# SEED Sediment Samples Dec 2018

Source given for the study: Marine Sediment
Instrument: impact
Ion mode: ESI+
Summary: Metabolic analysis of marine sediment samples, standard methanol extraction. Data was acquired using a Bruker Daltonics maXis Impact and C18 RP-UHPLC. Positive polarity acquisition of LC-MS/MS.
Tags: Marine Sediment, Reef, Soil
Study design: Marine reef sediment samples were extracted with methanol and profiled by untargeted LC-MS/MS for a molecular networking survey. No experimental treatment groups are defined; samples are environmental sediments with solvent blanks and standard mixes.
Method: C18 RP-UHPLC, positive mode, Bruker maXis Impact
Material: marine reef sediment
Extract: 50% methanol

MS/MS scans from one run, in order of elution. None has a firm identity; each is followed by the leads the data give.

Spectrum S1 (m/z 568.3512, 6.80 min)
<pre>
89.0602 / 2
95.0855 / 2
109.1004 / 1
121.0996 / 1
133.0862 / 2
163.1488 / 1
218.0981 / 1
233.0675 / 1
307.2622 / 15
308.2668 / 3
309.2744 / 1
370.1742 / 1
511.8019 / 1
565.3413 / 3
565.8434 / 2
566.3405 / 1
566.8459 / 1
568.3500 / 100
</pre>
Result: Low-mass fragments fit 109.1004 C8H13+, 95.0855 C7H11+.

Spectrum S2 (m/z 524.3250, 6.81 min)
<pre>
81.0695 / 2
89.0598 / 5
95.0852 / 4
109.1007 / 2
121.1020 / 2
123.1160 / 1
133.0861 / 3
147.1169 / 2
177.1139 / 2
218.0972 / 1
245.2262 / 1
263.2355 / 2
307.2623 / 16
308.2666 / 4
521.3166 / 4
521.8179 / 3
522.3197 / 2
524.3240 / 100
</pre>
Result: Low-mass fragments fit 147.1169 C11H15+, 123.1160 C9H15+, 109.1007 C8H13+, 95.0852 C7H11+, 89.0598 C4H9O2+, 81.0695 C6H9+. Commonly read as 89.0598 (polyethylene glycol unit), though other structures fit.

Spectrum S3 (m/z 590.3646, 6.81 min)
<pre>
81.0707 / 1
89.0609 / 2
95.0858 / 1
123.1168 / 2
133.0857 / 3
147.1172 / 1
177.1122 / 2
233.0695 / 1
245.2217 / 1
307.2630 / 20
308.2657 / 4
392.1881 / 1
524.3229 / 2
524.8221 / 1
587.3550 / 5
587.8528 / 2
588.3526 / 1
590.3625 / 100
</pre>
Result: Low-mass fragments fit 123.1168 C9H15+, 95.0858 C7H11+.

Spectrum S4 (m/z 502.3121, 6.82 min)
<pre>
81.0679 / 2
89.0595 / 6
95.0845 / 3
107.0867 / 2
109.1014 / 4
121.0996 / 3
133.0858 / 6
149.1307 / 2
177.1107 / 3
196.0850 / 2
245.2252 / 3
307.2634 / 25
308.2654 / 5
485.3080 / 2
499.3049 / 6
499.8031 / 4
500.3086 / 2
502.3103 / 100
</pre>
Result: Low-mass fragments fit 109.1014 C8H13+, 89.0595 C4H9O2+. Commonly read as 89.0595 (polyethylene glycol unit), though other structures fit.

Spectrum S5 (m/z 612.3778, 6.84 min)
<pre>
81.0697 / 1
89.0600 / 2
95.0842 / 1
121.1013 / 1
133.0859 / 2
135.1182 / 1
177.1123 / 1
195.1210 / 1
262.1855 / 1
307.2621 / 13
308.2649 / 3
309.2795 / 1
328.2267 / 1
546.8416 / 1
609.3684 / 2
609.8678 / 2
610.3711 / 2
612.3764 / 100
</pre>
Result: Low-mass fragments fit 121.1013 C9H13+, 89.0600 C4H9O2+, 81.0697 C6H9+. Commonly read as 89.0600 (polyethylene glycol unit), though other structures fit.

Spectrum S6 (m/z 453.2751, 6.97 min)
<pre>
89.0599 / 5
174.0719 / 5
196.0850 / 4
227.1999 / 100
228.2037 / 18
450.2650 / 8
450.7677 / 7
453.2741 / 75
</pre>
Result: [M+H]+ of C27H36N2O4; best candidate, uncertain: Repaglinide, CCOc1cc(CC(=O)NC(CC(C)C)c2ccccc2N2CCCCC2)ccc1C(=O)O. A better scan would help confirm this. Estimated probability 0.56.
Peaks: 227.1999: C14H27O2+
Chance of each structure for C27H36N2O4 [M+H]+: Repaglinide, CCOc1cc(CC(=O)NC(CC(C)C)c2ccccc2N2CCCCC2)ccc1C(=O)O: 0.56 | none of these: 0.44

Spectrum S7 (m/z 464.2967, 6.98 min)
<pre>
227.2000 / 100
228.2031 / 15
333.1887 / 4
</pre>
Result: Ranked ion formulas (unconfirmed): C21H42N3O8+ (score 0.13, explains 65%).

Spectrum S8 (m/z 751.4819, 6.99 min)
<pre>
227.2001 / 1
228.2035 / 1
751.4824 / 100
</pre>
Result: [M+Na]+ of C36H72O14; a weak lead is CCCCCCCCCCCC(=O)OCCOCCOCCOCCOCCOCCOCCOCCOCCOCCOCCOCCO or something close to it. Estimated probability 0.58.
Peaks: 751.4824: C36H72NaO14+ precursor | 227.2001: C14H27O2+
Chance of each structure for C36H72O14 [M+Na]+: CCCCCCCCCCCC(=O)OCCOCCOCCOCCOCCOCCOCCOCCOCCOCCOCCOCCO: 0.58 | none of these: 0.42

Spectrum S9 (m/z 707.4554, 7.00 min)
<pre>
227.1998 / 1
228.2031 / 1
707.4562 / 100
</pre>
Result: [M+Na]+ of C34H68O13; probably CCCCCCCCCCCC(=O)OCCOCCOCCOCCOCCOCCOCCOCCOCCOCCOCCO or a near isomer. Estimated probability 0.70.
Peaks: 707.4562: C34H68NaO13+ precursor | 227.1998: C14H27O2+
Chance of each structure for C34H68O13 [M+Na]+: CCCCCCCCCCCC(=O)OCCOCCOCCOCCOCCOCCOCCOCCOCCOCCOCCO: 0.70 | none of these: 0.30

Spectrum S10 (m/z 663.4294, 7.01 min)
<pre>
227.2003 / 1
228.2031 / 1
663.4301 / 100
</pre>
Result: [M+Na]+ of C32H64O12; probably CCCCCCCCCCCC(=O)OCCOCCOCCOCCOCCOCCOCCOCCOCCOCCO or a near isomer. Estimated probability 0.75.
Peaks: 663.4301: C32H64NaO12+ precursor | 227.2003: C14H27O2+
Chance of each structure for C32H64O12 [M+Na]+: CCCCCCCCCCCC(=O)OCCOCCOCCOCCOCCOCCOCCOCCOCCOCCO: 0.75 | none of these: 0.25

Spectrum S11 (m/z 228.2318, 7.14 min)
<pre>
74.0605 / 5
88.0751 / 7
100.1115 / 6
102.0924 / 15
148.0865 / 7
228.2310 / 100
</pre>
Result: Ion formula C14H30NO+; adduct and structure open.

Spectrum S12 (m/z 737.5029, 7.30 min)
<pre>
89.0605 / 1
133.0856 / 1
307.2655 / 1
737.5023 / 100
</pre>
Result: Tentative composition C36H74NaO13+.

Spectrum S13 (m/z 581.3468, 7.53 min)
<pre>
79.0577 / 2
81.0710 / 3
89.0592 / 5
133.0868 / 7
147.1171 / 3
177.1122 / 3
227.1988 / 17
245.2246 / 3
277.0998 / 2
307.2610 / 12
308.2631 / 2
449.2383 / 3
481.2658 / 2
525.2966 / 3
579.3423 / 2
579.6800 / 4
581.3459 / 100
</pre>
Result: Tentative composition C33H50NaO7+. A better scan would help confirm this.

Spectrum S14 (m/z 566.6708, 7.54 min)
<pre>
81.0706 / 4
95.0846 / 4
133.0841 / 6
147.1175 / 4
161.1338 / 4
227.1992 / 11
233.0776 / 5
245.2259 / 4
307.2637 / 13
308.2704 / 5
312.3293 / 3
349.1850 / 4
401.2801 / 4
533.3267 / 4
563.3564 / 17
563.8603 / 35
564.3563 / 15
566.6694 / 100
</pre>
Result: Likely inorganic or metal-containing ion. A better scan would help confirm this. Estimated probability 0.72.

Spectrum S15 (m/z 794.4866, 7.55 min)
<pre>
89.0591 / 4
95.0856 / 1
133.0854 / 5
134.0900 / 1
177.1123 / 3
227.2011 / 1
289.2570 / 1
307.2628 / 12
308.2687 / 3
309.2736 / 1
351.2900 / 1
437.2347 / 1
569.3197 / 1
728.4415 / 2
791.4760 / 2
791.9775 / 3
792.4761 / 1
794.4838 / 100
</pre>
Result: Low-mass fragments fit 95.0856 C7H11+, 89.0591 C4H9O2+. Commonly read as 89.0591 (polyethylene glycol unit), though other structures fit.
